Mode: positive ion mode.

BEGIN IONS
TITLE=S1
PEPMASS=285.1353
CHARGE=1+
70.066 17
82.053 33
83.061 38 C4H7N2+
86.097 13
110.072 519 C5H8N3+ loss of C10H9NO2
120.081 111 C8H10N+ loss of C7H7N3O2
130.066 26 C9H8N+ loss of C6H9N3O2
166.062 153 C7H8N3O2+ loss of C8H9N
212.119 195 C13H14N3+ loss of C2H3NO2
224.119 13
257.140 161 C14H17N4O+ loss of CO
267.123 10
268.109 84 C15H14N3O2+ loss of NH3
285.135 999 C15H17N4O2+ (precursor)
END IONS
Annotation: [M+H]+ of C15H16N4O2; probably CYCLO(-HIS-PHE), O=C1NC(Cc2cnc[nH]2)C(=O)NC1Cc1ccccc1 or a near isomer. Class: Carboxylic acids and derivatives. Confidence 0.71. Eluted at 4.0 min.
Chance of each structure: CYCLO(-HIS-PHE), O=C1NC(Cc2cnc[nH]2)C(=O)NC1Cc1ccccc1 as [M+H]+ (71%) | Phe-his, NC(Cc1ccccc1)C(=O)NC(Cc1cnc[nH]1)C(=O)O as [M+H-H2O]+ (9%) | not listed (20%)

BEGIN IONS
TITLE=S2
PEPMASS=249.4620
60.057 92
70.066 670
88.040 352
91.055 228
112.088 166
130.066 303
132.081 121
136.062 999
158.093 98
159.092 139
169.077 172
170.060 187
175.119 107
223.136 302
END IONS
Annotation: No formula scored well. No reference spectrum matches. Eluted at 4.1 min.

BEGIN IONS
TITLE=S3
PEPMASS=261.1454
70.066 908 C4H8N+ loss of C7H13NO5
91.055 13
98.061 176 C5H8NO+ loss of C6H13NO4
107.050 298 C7H7O+ loss of C4H14N2O4
113.072 40
119.050 19
136.076 999 C8H10NO+ loss of C3H11NO4
147.044 62 C9H7O2+ loss of C2H14N2O3
154.074 68
155.082 185 C7H11N2O2+ loss of C4H10O3
188.107 30
233.129 114
END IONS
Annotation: Tentatively gamma-Glutamylleucine, CC(C)CC(NC(=O)CCC(N)C(=O)O)C(=O)O or a related isomer (C11H20N2O5, [M+H]+). Class: Carboxylic acids and derivatives. Confidence 0.65. Eluted at 4.1 min.
Chance of each structure for C11H20N2O5 [M+H]+: gamma-Glutamylleucine, CC(C)CC(NC(=O)CCC(N)C(=O)O)C(=O)O (21%) | gamma-Glu-Ile, CCC(C)C(NC(=O)CCC(N)C(=O)O)C(=O)O (5%) | not listed (74%)

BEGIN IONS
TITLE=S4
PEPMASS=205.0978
98.976 165
112.992 88
120.081 413 C8H10N+ loss of C3H3NO2
131.002 75
132.081 137 C9H10N+ loss of C2H3NO2
144.081 126 C10H10N+ loss of CH3NO2
146.061 610 C9H8NO+ loss of C2H5NO
159.092 80 C10H11N2+ loss of CH2O2
163.019 127
173.013 65
177.103 87 C10H13N2O+ loss of CO
181.029 70
188.071 999 C11H10NO2+ loss of NH3
205.098 181 C11H13N2O2+ (precursor)
END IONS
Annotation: Likely formula C11H12N2O2 ([M+H]+, ion C11H13N2O2+). A better scan would help confirm this. Confidence 0.86. Eluted at 4.2 min.
Chance of each structure for C11H12N2O2 [M+H]+: Tryptophan, NC(Cc1c[nH]c2ccccc12)C(=O)O (23%) | 2-(1H-indol-3-ylmethylamino)acetic acid, O=C(O)CNCc1c[nH]c2ccccc12 (17%) | not listed (60%)

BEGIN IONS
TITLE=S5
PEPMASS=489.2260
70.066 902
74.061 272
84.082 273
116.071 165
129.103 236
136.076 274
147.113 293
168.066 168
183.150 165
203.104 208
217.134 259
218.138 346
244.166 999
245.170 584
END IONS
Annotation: Fragments with one fitting formula: 168.066 C8H10NO3+, 147.113 C6H15N2O2+, 136.076 C8H10NO+, 129.103 C6H13N2O+, 116.071 C5H10NO2+, 84.082 C5H10N+. Commonly read as 136.076 (tyrosine immonium), 84.082 (lysine or pipecolate immonium), though other structures fit. No formula scored well. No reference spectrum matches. Eluted at 4.3 min.

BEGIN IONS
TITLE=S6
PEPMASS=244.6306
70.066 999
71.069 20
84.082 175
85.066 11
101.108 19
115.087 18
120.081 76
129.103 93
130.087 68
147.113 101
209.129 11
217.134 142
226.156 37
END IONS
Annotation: No formula scored well. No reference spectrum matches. Eluted at 4.3 min.

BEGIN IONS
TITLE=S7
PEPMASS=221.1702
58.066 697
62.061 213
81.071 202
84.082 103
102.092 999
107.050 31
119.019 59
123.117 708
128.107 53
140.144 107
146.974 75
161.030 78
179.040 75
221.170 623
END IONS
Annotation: Fragments with one fitting formula: 102.092 C5H12NO+. No formula scored well. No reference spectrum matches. Eluted at 4.4 min.

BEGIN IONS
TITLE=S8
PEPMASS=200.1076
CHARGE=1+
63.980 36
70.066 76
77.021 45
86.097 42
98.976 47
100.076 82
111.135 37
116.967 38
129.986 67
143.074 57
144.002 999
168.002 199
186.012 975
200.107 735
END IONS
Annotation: Tentative composition C13H14NO+. Another ion of the same compound would help confirm this. Some main peaks are unassigned, so the spectrum may be mixed. Eluted at 4.5 min.

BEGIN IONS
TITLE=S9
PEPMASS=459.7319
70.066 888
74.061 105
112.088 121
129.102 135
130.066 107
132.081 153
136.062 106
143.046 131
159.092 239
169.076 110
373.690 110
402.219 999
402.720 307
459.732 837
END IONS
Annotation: Fragments with one fitting formula: 159.092 C10H11N2+, 143.046 C5H7N2O3+, 136.062 C5H6N5+, 132.081 C9H10N+, 130.066 C9H8N+, 129.102 C6H13N2O+, 112.088 C5H10N3+. Commonly read as 159.092 (tryptophan immonium), though other structures fit. No formula scored well. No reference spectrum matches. Eluted at 4.5 min.

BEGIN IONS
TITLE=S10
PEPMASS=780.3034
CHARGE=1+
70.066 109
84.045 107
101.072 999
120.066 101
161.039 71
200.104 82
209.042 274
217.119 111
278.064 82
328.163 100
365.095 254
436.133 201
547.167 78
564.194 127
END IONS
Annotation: Fragments with one fitting formula: 120.066 C4H10NO3+, 101.072 C4H9N2O+, 84.045 C4H6NO+. No formula scored well. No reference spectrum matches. Eluted at 4.5 min.

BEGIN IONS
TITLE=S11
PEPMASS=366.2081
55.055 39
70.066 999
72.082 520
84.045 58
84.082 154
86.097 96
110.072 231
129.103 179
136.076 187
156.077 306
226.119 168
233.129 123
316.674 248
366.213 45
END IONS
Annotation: Fragments with one fitting formula: 156.077 C6H10N3O2+, 136.076 C8H10NO+, 129.103 C6H13N2O+, 110.072 C5H8N3+, 86.097 C5H12N+, 84.082 C5H10N+, 84.045 C4H6NO+. Commonly read as 136.076 (tyrosine immonium), 110.072 (histidine immonium), 84.082 (lysine or pipecolate immonium), though other structures fit. No formula scored well. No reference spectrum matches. Eluted at 4.5 min.

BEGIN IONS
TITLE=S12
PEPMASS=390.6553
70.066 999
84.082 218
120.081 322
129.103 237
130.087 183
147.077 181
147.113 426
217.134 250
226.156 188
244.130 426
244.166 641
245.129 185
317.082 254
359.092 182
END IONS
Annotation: Fragments with one fitting formula: 147.113 C6H15N2O2+, 147.077 C5H11N2O3+, 130.087 C6H12NO2+, 129.103 C6H13N2O+, 120.081 C8H10N+, 84.082 C5H10N+. Commonly read as 120.081 (phenylalanine immonium), 84.082 (lysine or pipecolate immonium), though other structures fit. No formula scored well. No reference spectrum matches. Eluted at 4.5 min.

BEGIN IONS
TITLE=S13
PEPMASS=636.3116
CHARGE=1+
66.004 17
86.097 91 C5H12N+
110.072 999 C5H8N3+
123.948 18
140.062 18
181.109 34
209.104 176 C9H13N4O2+
355.174 93 C14H23N6O5+
391.210 276
419.205 346
426.852 23
462.248 32
490.242 126 C22H32N7O6+ loss of C5H10N2O3
636.311 353 C27H42N9O9+ (precursor)
END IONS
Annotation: Likely formula C27H41N9O9 ([M+H]+, ion C27H42N9O9+). Confidence 0.82. Eluted at 4.6 min.

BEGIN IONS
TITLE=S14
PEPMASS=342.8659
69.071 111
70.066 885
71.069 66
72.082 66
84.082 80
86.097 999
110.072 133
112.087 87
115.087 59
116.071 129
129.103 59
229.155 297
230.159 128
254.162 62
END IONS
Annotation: Fragments with one fitting formula: 129.103 C6H13N2O+, 116.071 C5H10NO2+, 115.087 C5H11N2O+, 112.087 C5H10N3+, 110.072 C5H8N3+, 86.097 C5H12N+, 84.082 C5H10N+. Commonly read as 86.097 (leucine or isoleucine immonium), though other structures fit. No formula scored well. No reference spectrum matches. Eluted at 4.6 min.

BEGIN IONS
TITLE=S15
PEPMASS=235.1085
57.071 57 C4H9+ loss of C8H6N2O3
60.045 187 C2H6NO+ loss of C10H9NO2
70.066 144 C4H8N+ loss of C8H7NO3
87.056 106 C3H7N2O+ loss of C9H8O2
91.055 62 C7H7+ loss of C5H8N2O3
110.072 210
120.081 999 C8H10N+ loss of C4H5NO3
144.081 95 C10H10N+ loss of C2H5NO3
161.030 61
162.092 254 C10H12NO+ loss of C2H3NO2
179.108 83 C11H15O2+ loss of CN2O
189.103 77 C11H13N2O+ loss of CH2O2
207.113 480 C11H15N2O2+ loss of CO
235.108 465 C12H15N2O3+ (precursor)
END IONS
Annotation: Tentatively CYCLO(-PHE-SER), O=C1NC(Cc2ccccc2)C(=O)NC1CO or a related isomer (C12H14N2O3, [M+H]+). Class: Carboxylic acids and derivatives. Confidence 0.60. Eluted at 4.6 min.
Chance of each structure: CYCLO(-PHE-SER), O=C1NC(Cc2ccccc2)C(=O)NC1CO as [M+H]+ (60%) | Ser-phe, NC(CO)C(=O)NC(Cc1ccccc1)C(=O)O as [M+H-H2O]+ (6%) | not listed (34%)

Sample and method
Sample origin: Pseudomonas putida
Mass spectrometer: Q Exactive
Preparation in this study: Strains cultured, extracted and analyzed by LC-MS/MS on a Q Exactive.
This injection: strain: 16YSM-E48
Dataset: Tiny Earth JGI strains Batch 1
Tags: Tiny Earth, JGI, Antibiotic Discovery
